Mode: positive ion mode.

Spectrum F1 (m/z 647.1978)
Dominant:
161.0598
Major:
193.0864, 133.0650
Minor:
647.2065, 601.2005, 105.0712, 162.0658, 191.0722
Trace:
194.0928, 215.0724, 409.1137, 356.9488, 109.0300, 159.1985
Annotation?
Ion formula probably C31H35O15+. Another ion of the same compound would help confirm this. RT = 3.4 min.
Fragment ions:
  647.2065 C31H35O15+ (precursor)
  193.0864 C11H13O3+
  161.0598 C10H9O2+
  133.0650 C9H9O+

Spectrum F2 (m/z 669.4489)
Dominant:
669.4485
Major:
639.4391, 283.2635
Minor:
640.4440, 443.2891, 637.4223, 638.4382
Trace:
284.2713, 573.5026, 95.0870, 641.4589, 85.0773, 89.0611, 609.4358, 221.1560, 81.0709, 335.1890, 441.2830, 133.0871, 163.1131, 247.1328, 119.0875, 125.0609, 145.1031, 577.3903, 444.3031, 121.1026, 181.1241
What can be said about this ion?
Precursor loses CH2O to 639.4391, CH4O to 637.4223. RT = 5.8 min

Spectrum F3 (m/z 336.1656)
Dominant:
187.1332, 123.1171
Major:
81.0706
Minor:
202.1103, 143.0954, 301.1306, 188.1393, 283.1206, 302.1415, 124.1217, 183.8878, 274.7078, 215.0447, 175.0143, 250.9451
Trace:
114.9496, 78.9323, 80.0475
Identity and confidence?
Small ions: 123.1171 C9H15+, 81.0706 C6H9+. RT = 3.8 min

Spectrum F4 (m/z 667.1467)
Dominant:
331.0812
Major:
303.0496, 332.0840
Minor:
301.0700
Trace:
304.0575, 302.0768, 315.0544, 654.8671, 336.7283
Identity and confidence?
Tentative formulas, best first: C27H32NaO18+ (84% of fragment height). RT = 3.0 min

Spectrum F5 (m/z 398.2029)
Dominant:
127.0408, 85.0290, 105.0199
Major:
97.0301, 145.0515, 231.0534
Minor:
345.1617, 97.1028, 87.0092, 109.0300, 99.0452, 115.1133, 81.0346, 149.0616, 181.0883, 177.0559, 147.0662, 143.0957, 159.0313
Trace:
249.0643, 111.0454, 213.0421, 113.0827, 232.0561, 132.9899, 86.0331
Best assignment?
Ion formula probably C16H32NO10+. A better scan would help confirm this. RT = 2.7 min

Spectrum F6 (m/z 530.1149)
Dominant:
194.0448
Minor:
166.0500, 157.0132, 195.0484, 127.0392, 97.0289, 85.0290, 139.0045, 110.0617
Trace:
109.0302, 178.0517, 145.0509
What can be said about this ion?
Small ions: 97.0289 C5H5O2+, 85.0290 C4H5O2+. RT = 2.3 min

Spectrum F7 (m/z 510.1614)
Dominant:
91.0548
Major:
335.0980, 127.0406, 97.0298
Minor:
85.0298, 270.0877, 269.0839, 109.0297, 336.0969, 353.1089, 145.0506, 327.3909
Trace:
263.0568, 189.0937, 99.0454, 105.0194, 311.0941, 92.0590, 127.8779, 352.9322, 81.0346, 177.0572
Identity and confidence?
C23H28NO12+; most likely C23H24O12 as [M+NH4]+. No structure assigned. A better scan would help confirm this. RT = 3.3 min.
Fragment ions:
  353.1089 C13H21O11+
  335.0980 C13H19O10+
  263.0568 C13H11O6+
  145.0506 C6H9O4+
  109.0297 C6H5O2+
  105.0194 C3H5O4+
  91.0548 C7H7+

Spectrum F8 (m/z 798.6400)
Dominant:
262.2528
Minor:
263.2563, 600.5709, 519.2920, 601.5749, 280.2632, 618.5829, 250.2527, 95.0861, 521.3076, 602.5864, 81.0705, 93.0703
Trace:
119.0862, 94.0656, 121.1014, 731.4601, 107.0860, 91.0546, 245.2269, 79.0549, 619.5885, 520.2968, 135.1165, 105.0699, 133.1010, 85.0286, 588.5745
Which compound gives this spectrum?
A weak lead: HexCer 40:2;O3, C46H87NO9, [M+H]+. RT = 6.6 min.
Fragment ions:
  618.5829 C40H76NO3+
  602.5864 C40H76NO2+
  601.5749 C44H73+
  280.2632 C18H34NO+
  262.2528 C18H32N+
  250.2527 C17H32N+
  95.0861 C7H11+
  93.0703 C7H9+
  81.0705 C6H9+

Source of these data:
Sample origin: Zea mays
Instrument: Q-Exactive
Sample: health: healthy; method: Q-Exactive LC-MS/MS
Dataset: 3D-Maize I
Repository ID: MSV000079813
